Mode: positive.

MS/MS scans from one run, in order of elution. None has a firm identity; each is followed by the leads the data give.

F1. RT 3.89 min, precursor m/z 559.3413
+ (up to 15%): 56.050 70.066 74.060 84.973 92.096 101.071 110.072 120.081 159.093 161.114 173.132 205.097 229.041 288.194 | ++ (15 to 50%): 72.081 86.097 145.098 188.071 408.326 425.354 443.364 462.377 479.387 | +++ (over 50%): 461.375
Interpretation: C28H51N2O7S+; most likely C28H50N2O7S as [M+H]+. No structure assigned. Likely class: Steroids and steroid derivatives. A better scan would help confirm this. (p = 0.86).
Ranked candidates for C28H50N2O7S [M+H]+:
  CC(CCC(=O)NCCCCN)C1CCC2C3C(O)CC4CC(OS(=O)(=O)O)CCC4(C)C3CC(O)C12C (in silico) 14%
  CC(CCC(=O)NCCCCN)C1CCC2C3C(O)CC4CC(O)CCC4(C)C3CC(OS(=O)(=O)O)C12C (in silico) 3%
  other 83%
Annotated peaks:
  479.387 C28H51N2O4+ (SO3 lost)
  461.375 C28H49N2O3+ (H2O4S lost)
  205.097 C11H13N2O2+
  188.071 C11H10NO2+
  173.132 C13H17+
  145.098 C6H13N2O2+
  120.081 C8H10N+
  101.071 C4H9N2O+
  86.097 C5H12N+
  84.973 C3HOS+
  74.060 C3H8NO+
  72.081 C4H10N+
  70.066 C4H8N+

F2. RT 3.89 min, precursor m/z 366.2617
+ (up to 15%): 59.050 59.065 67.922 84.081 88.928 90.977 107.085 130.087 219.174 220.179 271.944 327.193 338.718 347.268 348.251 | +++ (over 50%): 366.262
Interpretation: Tentative composition C19H37NNaO4+. A better scan would help confirm this.

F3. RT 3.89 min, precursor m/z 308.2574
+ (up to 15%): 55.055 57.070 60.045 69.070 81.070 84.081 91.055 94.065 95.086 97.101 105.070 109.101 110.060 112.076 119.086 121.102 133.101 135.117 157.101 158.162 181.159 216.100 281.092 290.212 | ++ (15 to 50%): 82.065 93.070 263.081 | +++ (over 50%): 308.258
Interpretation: Tentative composition C19H34NO2+. A better scan would help confirm this. (p = 0.88).
Annotated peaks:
  308.258 C19H34NO2+ (precursor)
  181.159 C12H21O+
  157.101 C12H13+
  135.117 C10H15+
  133.101 C10H13+
  121.102 C9H13+
  119.086 C9H11+
  109.101 C8H13+
  105.070 C8H9+
  97.101 C7H13+
  95.086 C7H11+
  93.070 C7H9+
  91.055 C7H7+
  81.070 C6H9+
  69.070 C5H9+
  57.070 C4H9+
  55.055 C4H7+
